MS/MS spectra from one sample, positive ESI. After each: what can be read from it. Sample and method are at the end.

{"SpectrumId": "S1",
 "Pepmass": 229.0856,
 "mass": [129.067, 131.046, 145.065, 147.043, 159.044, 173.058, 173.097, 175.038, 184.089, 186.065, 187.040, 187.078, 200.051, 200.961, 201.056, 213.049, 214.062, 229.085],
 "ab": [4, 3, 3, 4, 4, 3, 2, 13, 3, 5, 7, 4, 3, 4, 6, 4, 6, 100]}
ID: Composition C14H13O3+; not identified further. tR 10.5 min.

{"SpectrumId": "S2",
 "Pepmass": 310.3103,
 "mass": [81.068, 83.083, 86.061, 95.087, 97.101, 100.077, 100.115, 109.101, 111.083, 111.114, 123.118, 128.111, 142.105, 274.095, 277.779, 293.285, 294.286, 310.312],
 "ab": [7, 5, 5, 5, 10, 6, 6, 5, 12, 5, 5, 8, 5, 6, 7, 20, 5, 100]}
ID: A weak lead: FA 20:1 amide, C20H39NO, [M+H]+. tR 10.4 min.

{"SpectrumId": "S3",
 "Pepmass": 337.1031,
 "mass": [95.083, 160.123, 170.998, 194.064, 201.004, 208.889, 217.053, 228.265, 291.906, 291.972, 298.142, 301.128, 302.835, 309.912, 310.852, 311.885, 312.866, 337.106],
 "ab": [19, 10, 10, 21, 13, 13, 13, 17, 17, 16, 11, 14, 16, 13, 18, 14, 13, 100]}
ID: Tentative composition C18H18NaO5+. This scan alone may not settle the call. Much of the strong signal is not assigned to this ion. tR 10.3 min.

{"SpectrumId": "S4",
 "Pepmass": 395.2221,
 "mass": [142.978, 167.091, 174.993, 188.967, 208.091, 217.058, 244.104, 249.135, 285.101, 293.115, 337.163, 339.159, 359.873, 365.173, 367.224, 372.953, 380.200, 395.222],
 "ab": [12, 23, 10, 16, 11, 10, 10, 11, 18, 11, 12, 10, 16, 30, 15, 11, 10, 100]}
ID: Precursor loses CO to 367.224, C4H8 to 339.159. tR 10.3 min.

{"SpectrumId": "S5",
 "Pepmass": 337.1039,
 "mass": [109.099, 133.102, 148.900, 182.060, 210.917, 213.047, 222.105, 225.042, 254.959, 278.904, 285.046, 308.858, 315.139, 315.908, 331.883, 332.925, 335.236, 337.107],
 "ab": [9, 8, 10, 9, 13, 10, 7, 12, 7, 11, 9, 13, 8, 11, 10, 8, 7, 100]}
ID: Tentative composition C18H18NaO5+. This scan alone may not settle the call. tR 10.3 min.

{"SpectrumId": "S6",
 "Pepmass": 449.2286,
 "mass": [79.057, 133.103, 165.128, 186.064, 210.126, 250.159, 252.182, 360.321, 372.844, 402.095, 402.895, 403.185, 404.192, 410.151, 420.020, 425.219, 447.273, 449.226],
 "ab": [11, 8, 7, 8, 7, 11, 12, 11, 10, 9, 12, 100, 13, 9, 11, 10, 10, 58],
 "annotation": ["", "", "C11H17O+", "", "", "", "", "", "", "", "", "C24H28NaO4+ loss of C2H6O", "", "", "", "", "", "C26H34NaO5+ precursor"]}
ID: Ion C26H34NaO5+, likely [M+Na]+ of C26H34O5; structure open. This scan alone may not settle the call. tR 10.3 min.

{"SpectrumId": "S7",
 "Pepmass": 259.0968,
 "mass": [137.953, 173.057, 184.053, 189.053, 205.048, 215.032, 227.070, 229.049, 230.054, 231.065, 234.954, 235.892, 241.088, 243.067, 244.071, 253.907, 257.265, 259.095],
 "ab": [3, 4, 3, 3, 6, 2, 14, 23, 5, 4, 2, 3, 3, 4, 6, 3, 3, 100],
 "annotation": ["", "", "", "C11H9O3+ loss of C4H6O", "C11H9O4+ loss of C4H6", "C12H7O4+ loss of C3H8", "C14H11O3+ loss of CH4O", "C13H9O4+ loss of C2H6", "", "C13H11O4+ loss of C2H4", "", "", "", "", "", "", "", "C15H15O4+ precursor"]}
ID: Ion C15H15O4+, likely [M+H]+ of C15H14O4; structure open. tR 10.7 min.
Possible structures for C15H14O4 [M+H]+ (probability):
- 5-Methoxyseselin, COc1cc2c(c3oc(=O)ccc13)C=CC(C)(C)O2 0.10
- Xanthoxyletin, COc1c2c(cc3oc(=O)ccc13)OC(C)(C)C=C2 0.09
- 5-hydroxy-2,2,8-trimethylpyrano[2,3-f]chromen-10-one, Cc1cc(=O)c2c3c(c(O)cc2o1)C=CC(C)(C)O3 0.05
- Alloxanthoxyletin, COc1cc2oc(=O)ccc2c2c1C=CC(C)(C)O2 0.03
- not listed 0.73

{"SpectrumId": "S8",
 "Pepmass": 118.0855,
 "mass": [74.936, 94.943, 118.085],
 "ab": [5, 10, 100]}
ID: Composition C5H12NO2+; not identified further. This scan alone may not settle the call. tR 10.6 min.

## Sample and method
Organism: Citrus sinensis
MS platform: maXis 4G
Study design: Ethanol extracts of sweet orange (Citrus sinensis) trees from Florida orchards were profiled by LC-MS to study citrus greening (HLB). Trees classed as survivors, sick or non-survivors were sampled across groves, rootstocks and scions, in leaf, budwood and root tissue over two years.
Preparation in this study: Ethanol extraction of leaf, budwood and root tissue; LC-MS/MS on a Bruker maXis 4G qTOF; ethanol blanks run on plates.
Extract: ethanol
Material: Roots
Strain: Hamlin scion
Project: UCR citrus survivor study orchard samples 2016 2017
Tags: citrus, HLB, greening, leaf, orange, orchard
